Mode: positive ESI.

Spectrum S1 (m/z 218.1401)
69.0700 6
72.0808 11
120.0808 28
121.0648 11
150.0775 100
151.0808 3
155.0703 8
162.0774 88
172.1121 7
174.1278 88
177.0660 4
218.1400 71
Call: C11H16N5+; most likely C11H15N5 as [M+H]+. No structure assigned. (p = 0.89). Retention time: 499 s.
Chance of each structure for C11H15N5 [M+H]+: 0.40 9-methyl-N-(3-methylbut-2-enyl)purin-6-amine, CC(C)=CCNc1ncnc2c1ncn2C; 0.11 CC(C)=CCNc1ncnc2c1cnn2C; 0.05 7-methyl-N-(3-methylbut-2-enyl)purin-6-amine, CC(C)=CCNc1ncnc2ncn(C)c12; 0.03 N-methyl-N-(3-methylbut-2-enyl)-7H-purin-6-amine, CC(C)=CCN(C)c1ncnc2nc[nH]c12; 0.41 not listed
Assigned peaks: 69.0700: C5H9+ (C6H7N5 lost); 72.0808: C4H10N+ (C7H6N4 lost); 120.0808: C8H10N+ (C3H6N4 lost); 150.0775: C6H8N5+ (C5H8 lost); 162.0774: C7H8N5+ (C4H8 lost); 218.1400: C11H16N5+ precursor

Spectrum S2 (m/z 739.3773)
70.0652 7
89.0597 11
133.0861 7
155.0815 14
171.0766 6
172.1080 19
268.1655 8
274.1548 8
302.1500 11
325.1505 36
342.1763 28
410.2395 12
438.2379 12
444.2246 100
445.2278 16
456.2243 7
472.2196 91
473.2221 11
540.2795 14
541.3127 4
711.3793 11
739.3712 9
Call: Small ions: 172.1080 C7H14N3O2+, 171.0766 C7H11N2O3+, 155.0815 C7H11N2O2+, 133.0861 C6H13O3+, 89.0597 C4H9O2+, 70.0652 C4H8N+. Retention time: 516 s.

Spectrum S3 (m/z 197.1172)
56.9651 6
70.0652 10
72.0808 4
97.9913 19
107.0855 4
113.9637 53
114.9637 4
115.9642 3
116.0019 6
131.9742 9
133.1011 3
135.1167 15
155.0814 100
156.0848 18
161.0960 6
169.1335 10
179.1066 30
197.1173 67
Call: Ion formula C11H17O3+; adduct and structure open. Retention time: 485 s.

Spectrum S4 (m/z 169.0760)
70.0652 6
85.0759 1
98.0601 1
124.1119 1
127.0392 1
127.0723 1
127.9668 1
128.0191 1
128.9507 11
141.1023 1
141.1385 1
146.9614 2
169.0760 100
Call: Tentative composition C11H9N2+. The call may need more than this one scan. Retention time: 487 s.

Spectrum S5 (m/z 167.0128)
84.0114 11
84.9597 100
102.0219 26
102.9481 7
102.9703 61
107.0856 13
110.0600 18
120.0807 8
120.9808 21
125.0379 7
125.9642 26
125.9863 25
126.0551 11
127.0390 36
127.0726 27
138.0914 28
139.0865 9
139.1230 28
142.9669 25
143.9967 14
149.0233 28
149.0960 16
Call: Unknown. Retention time: 486 s.

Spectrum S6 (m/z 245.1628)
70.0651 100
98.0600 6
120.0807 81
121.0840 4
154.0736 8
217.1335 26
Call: Small ions: 120.0807 C8H10N+, 98.0600 C5H8NO+, 70.0651 C4H8N+. Retention time: 409 s.

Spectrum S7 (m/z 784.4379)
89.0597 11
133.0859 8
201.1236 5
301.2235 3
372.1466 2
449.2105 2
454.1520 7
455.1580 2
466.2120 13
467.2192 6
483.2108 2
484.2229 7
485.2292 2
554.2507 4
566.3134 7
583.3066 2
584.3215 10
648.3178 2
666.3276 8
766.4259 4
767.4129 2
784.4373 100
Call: Precursor loses NH3 to 767.4129, H2O to 766.4259. Small ions: 133.0859 C6H13O3+, 89.0597 C4H9O2+. Retention time: 521 s.

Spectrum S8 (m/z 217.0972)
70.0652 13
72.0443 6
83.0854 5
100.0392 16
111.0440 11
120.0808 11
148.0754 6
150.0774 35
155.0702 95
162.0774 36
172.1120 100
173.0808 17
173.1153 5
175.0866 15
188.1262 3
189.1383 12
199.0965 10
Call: Precursor loses C2H2O to 175.0866. Small ions: 162.0774 C7H8N5+, 150.0774 C6H8N5+, 120.0808 C8H10N+, 111.0440 C6H7O2+, 83.0854 C6H11+, 72.0443 C3H6NO+, 70.0652 C4H8N+. Retention time: 425 s.

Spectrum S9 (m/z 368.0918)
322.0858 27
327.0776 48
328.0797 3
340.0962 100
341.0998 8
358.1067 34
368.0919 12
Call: Precursor loses CO to 340.0962, CH2O2 to 322.0858. Retention time: 463 s.

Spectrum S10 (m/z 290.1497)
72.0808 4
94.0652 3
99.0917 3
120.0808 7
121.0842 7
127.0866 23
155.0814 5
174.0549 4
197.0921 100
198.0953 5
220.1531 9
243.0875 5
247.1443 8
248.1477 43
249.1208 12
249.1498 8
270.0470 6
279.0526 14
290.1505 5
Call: Small ions: 155.0814 C7H11N2O2+, 127.0866 C6H11N2O+, 120.0808 C8H10N+. Retention time: 502 s.

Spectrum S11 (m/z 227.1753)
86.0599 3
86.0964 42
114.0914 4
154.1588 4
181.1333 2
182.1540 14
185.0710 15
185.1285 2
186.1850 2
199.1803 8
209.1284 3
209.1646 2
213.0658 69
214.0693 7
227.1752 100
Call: C12H23N2O2+; most likely C12H22N2O2 as [M+H]+. No structure assigned. Retention time: 501 s.

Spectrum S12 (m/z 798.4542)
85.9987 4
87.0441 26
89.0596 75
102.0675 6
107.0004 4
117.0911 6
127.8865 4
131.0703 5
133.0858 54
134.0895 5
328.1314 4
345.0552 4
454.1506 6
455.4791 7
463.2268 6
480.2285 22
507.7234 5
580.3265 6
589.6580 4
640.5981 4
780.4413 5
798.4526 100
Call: Small ions: 133.0858 C6H13O3+, 131.0703 C6H11O3+, 117.0911 C6H13O2+, 89.0596 C4H9O2+, 87.0441 C4H7O2+. Retention time: 521 s.

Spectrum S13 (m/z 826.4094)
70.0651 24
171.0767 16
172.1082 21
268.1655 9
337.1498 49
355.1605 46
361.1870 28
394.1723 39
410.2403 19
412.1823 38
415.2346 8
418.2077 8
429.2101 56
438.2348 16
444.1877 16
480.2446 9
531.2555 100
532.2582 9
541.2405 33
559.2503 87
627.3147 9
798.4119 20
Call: Small ions: 172.1082 C7H14N3O2+, 171.0767 C7H11N2O3+, 70.0651 C4H8N+. Retention time: 516 s.

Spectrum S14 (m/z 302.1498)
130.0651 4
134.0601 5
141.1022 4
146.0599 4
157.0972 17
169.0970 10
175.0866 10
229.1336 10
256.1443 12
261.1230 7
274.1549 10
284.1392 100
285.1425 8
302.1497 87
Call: [M+H]+ of C16H19N3O3; a weak lead is CC(C)C1NC(=O)C2CC3(O)c4ccccc4NC3N2C1=O or something close to it. (p = 0.51). Retention time: 405 s.
Chance of each structure for C16H19N3O3 [M+H]+: 0.46 CC(C)C1NC(=O)C2CC3(O)c4ccccc4NC3N2C1=O; 0.54 not listed
Assigned peaks: 134.0601: C8H8NO+ (C8H12N2O2 lost); 141.1022: C7H13N2O+ (C9H7NO2 lost); 146.0599: C9H8NO+ (C7H12N2O2 lost); 157.0972: C7H13N2O2+ (C9H7NO lost); 169.0970: C8H13N2O2+ (C8H7NO lost); 175.0866: C10H11N2O+ (C6H9NO2 lost); 229.1336: C14H17N2O+ (C2H3NO2 lost); 256.1443: C15H18N3O+ (CH2O2 lost); 261.1230: C14H17N2O3+ (C2H3N lost); 274.1549: C15H20N3O2+ (CO lost); 284.1392: C16H18N3O2+ (H2O lost); 302.1497: C16H20N3O3+ precursor

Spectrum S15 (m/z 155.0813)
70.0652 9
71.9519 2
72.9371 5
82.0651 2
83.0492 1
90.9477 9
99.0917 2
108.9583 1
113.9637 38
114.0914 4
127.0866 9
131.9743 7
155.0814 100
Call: Ion formula C7H11N2O2+; adduct and structure open. Retention time: 475 s.

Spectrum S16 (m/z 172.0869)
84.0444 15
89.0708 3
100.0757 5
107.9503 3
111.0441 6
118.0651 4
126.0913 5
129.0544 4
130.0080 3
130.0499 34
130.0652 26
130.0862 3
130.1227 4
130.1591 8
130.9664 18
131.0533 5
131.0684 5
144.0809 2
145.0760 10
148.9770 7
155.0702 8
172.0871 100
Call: Precursor loses HCN to 145.0760. Small ions: 145.0760 C9H9N2+, 144.0809 C10H10N+, 130.0652 C9H8N+, 118.0651 C8H8N+. Retention time: 499 s.

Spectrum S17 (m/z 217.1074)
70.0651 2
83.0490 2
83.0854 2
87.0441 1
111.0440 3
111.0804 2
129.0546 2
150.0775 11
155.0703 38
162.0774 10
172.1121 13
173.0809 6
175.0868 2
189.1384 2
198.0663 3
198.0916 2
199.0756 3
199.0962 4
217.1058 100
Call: C10H17O5+; most likely C10H16O5 as [M+H]+. No structure assigned. A better scan would help confirm this. (p = 0.72). Retention time: 518 s.
Chance of each structure: 0.24 Lactone G (AA-DEG), O=C1CCCCC(=O)OCCOCCO1 as [M+H]+; 0.14 bis(2-hydroxyethyl) hexanedioate, O=C(CCCCC(=O)OCCO)OCCO as [M+H-H2O]+; 0.62 not listed
Assigned peaks: 83.0490: C5H7O+ (C5H10O4 lost); 83.0854: C6H11+ (C4H6O5 lost); 111.0440: C6H7O2+ (C4H10O3 lost); 111.0804: C7H11O+ (C3H6O4 lost); 129.0546: C6H9O3+ (C4H8O2 lost); 155.0703: C8H11O3+ (C2H6O2 lost); 173.0809: C8H13O4+ (C2H4O lost); 199.0962: C10H15O4+ (H2O lost); 217.1058: C10H17O5+ precursor

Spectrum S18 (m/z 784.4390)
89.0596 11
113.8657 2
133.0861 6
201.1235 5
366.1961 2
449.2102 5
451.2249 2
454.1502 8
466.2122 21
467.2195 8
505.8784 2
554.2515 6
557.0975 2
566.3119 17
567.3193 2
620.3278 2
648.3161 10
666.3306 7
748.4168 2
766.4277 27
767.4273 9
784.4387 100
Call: Precursor loses H2O to 766.4277. Small ions: 133.0861 C6H13O3+, 89.0596 C4H9O2+. Retention time: 501 s.

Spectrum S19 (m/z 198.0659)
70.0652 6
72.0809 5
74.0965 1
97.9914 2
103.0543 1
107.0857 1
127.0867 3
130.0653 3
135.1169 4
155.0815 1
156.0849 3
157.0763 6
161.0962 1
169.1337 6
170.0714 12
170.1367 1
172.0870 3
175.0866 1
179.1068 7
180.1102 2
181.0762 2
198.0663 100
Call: Precursor loses CO to 170.0714. Small ions: 170.0714 C10H8N3+, 130.0653 C9H8N+, 103.0543 C8H7+, 72.0809 C4H10N+. Retention time: 498 s.

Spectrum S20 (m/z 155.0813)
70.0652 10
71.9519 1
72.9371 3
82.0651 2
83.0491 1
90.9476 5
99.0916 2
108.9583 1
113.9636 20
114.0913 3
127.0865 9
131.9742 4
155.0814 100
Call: Ion formula C7H11N2O2+; adduct and structure open. Retention time: 413 s.

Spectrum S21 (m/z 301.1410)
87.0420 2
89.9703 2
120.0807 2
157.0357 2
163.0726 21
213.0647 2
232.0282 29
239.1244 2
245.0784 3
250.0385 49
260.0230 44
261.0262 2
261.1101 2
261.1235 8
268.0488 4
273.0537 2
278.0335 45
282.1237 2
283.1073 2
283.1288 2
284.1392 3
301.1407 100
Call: Tentative composition C16H22NaO4+. A better scan would help confirm this. Much of the strong signal is not assigned to this ion. Retention time: 447 s.

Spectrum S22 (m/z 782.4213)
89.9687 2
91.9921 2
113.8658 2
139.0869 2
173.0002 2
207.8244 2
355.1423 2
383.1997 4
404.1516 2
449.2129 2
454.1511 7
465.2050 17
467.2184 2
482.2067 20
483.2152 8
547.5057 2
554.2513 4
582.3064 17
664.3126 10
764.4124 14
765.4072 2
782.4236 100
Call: Precursor loses H2O to 764.4124. Small ions: 139.0869 C7H11N2O+. Retention time: 519 s.

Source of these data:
Sample origin: Micromonospora chokoriensis
Instrument: Q Exactive
Method: Q Exactive
Medium: A1 agar
Extract: Bligh and Dyer extraction, lower layer, methanol reconstituted
Data set: Micromonospora DesFerrioxamines
Repository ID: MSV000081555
